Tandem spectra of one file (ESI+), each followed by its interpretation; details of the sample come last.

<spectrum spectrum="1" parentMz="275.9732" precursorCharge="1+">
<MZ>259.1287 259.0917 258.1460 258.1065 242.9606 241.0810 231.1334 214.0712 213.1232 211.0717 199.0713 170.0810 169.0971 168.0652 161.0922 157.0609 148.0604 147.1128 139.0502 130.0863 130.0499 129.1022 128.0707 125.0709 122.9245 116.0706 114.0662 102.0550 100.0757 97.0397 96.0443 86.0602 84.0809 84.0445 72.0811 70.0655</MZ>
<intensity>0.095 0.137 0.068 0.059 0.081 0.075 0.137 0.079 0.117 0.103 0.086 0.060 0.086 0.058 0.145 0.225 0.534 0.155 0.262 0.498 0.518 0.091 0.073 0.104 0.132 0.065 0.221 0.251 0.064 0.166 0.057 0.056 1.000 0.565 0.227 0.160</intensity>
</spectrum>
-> By mass alone: 72.0811 C4H10N+, 70.0655 C4H8N+. Often a marker: 70.0655 (proline immonium); isomers are possible. No formula scored well. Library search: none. It comes off at 0.3 min.

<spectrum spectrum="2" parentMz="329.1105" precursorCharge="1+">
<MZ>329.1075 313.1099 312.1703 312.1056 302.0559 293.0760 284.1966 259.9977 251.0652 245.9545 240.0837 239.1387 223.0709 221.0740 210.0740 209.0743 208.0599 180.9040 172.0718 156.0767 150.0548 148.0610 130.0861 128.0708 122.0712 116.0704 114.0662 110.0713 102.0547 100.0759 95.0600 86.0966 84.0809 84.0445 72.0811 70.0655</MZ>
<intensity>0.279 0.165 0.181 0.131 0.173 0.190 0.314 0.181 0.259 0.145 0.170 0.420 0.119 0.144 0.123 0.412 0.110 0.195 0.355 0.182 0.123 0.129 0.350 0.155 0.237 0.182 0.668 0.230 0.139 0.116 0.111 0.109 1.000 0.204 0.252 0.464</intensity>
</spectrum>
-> By mass alone: 156.0767 C6H10N3O2+, 128.0708 C6H10NO2+, 122.0712 C6H8N3+, 116.0704 C5H10NO2+, 114.0662 C4H8N3O+, 102.0547 C4H8NO2+, 100.0759 C5H10NO+, 95.0600 C5H7N2+, 86.0966 C5H12N+, 84.0809 C5H10N+, 84.0445 C4H6NO+, 72.0811 C4H10N+, 70.0655 C4H8N+. Often a marker: 84.0809 (lysine or pipecolate immonium), 84.0445 (glutamate or glutamine fragment), 70.0655 (proline immonium); isomers are possible. No formula scored well. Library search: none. It comes off at 0.3 min.

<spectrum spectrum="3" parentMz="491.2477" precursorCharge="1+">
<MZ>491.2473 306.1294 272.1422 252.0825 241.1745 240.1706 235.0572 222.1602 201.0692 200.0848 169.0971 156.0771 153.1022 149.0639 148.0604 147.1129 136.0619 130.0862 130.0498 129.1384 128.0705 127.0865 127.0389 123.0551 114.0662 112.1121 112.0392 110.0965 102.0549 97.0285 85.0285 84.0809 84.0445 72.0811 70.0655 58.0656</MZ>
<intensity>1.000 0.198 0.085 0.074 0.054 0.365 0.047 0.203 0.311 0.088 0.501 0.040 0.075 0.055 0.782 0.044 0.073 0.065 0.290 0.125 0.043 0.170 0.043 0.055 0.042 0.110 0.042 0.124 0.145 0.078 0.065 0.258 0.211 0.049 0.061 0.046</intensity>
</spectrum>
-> By mass alone: 147.1129 C6H15N2O2+, 130.0498 C5H8NO3+, 129.1384 C7H17N2+, 114.0662 C4H8N3O+, 112.1121 C7H14N+, 112.0392 C5H6NO2+, 110.0965 C7H12N+, 102.0549 C4H8NO2+, 97.0285 C5H5O2+, 85.0285 C4H5O2+, 84.0809 C5H10N+, 84.0445 C4H6NO+, 72.0811 C4H10N+, 70.0655 C4H8N+, 58.0656 C3H8N+. Often a marker: 84.0809 (lysine or pipecolate immonium), 84.0445 (glutamate or glutamine fragment); isomers are possible. No formula scored well. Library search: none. It comes off at 0.3 min.

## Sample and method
Sample origin: Mus musculus
Mass spectrometer: Q Exactive
Preparation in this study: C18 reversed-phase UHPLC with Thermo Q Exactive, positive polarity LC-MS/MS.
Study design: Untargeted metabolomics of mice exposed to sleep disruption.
Treatment: sleep disruption (group not specified)
Strain: C57BL/6N
Method: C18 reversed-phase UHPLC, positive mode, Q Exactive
Title: ONR MouseStudy
Keywords: Sleep disruption
